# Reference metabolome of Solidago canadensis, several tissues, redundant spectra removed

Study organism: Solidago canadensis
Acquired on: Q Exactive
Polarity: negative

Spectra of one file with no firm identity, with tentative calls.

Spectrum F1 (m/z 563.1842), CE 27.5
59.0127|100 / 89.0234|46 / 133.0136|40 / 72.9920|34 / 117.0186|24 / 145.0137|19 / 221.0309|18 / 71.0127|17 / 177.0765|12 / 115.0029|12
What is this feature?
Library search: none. Ranked ion formulas (unconfirmed): C21H31N4O14- 0.24.

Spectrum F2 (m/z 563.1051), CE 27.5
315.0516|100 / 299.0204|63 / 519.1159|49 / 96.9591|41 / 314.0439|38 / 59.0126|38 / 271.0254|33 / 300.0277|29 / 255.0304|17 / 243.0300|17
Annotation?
Likely Isorhamnetin 3-(6''-malonylglucoside), COc1cc(-c2oc3cc(O)cc(O)c3c(=O)c2OC2OC(COC(=O)CC(=O)O)C(O)C(O)C2O)ccc1O or a close isomer (C25H24O15, [M-H]-). Class: Flavonoids. (p = 0.88).
Possible structures for C25H24O15 [M-H]- (probability): 31% Isorhamnetin 3-(6''-malonylglucoside), COc1cc(-c2oc3cc(O)cc(O)c3c(=O)c2OC2OC(COC(=O)CC(=O)O)C(O)C(O)C2O)ccc1O | 69% none of these
Annotated peaks: 519.1159 C24H23O13- | 315.0516 C16H11O7- | 314.0439 C16H10O7-• | 300.0277 C15H8O7-• | 243.0300 C13H7O5-

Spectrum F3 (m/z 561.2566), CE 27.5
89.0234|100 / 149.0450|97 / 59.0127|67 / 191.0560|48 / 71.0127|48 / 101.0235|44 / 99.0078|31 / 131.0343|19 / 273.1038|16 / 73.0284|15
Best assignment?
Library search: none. Ranked ion formulas (unconfirmed): C27H37N4O9- 0.09.

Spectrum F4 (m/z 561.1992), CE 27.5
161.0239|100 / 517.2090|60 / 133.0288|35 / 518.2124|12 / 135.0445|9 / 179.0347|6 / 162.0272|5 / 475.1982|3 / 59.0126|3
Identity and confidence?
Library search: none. Ranked ion formulas (unconfirmed): C29H29N4O8- 0.13. Neutral losses: CO2 to 517.2090.

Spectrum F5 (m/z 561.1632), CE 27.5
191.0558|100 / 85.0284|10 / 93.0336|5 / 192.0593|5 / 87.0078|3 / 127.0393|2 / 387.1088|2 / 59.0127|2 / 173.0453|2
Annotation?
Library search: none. Ranked ion formulas (unconfirmed): C28H25N4O9- 0.12.

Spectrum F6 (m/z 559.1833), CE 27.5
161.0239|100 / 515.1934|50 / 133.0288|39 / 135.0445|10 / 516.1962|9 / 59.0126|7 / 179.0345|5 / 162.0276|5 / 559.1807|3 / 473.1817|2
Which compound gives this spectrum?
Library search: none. Ranked ion formulas (unconfirmed): C29H27N4O8- 0.09. Neutral losses: CO2 to 515.1934.

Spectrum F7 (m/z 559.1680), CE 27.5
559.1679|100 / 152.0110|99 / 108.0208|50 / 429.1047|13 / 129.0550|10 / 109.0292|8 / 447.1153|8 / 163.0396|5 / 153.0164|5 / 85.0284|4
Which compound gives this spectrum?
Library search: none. Ranked ion formulas (unconfirmed): C25H27N4O11- 0.13. Low-mass fragments fit 108.0208 C4H2N3O-.

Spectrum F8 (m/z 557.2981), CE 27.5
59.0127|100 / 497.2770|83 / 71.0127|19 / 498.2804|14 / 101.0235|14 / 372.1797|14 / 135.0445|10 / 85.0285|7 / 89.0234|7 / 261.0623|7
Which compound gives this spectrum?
Tentative composition C28H45O11-. This spectrum alone may not be enough to confirm it.

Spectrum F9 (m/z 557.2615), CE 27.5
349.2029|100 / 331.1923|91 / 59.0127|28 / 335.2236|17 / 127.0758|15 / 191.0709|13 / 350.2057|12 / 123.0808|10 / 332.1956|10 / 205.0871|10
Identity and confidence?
Tentative composition C27H41O12-. Class: Prenol lipids. (p = 0.88).
Annotated peaks: 349.2029 C20H29O5- | 335.2236 C20H31O4- | 331.1923 C20H27O4- | 205.0871 C12H13O3- | 191.0709 C11H11O3- | 127.0758 C7H11O2-

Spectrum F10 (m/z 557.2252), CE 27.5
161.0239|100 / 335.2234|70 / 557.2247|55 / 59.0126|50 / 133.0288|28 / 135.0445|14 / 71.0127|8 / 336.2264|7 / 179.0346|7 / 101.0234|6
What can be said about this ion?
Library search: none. Ranked ion formulas (unconfirmed): C27H33N4O9- 0.09.

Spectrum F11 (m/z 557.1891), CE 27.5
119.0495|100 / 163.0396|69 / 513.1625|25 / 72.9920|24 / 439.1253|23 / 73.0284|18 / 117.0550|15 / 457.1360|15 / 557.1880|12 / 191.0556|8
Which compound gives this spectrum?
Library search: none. Ranked ion formulas (unconfirmed): C26H29N4O10- 0.21.

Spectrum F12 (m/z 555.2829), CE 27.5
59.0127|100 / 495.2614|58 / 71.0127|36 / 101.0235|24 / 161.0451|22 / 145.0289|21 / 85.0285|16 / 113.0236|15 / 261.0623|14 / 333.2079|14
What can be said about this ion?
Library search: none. Ranked ion formulas (unconfirmed): C29H39N4O7- 0.13. Neutral losses: C2H4O2 to 495.2614.

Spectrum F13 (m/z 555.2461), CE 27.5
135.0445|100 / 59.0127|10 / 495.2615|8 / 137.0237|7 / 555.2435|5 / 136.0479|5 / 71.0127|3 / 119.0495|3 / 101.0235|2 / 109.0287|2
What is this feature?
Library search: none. Ranked ion formulas (unconfirmed): C28H35N4O8- 0.12.

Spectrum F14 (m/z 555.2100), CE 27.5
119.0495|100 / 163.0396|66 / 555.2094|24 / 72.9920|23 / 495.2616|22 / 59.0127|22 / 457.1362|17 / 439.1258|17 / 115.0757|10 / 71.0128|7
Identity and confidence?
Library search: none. Ranked ion formulas (unconfirmed): C27H31N4O9- 0.08.

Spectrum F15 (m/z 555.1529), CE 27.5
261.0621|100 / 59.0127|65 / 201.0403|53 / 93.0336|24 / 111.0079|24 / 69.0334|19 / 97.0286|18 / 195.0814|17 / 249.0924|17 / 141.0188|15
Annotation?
Tentative composition C28H27O12-. (p = 0.76).
Annotated peaks: 261.0621 C10H13O8- | 249.0924 C17H13O2- | 201.0403 C8H9O6- | 195.0814 C14H11O- | 141.0188 C6H5O4-
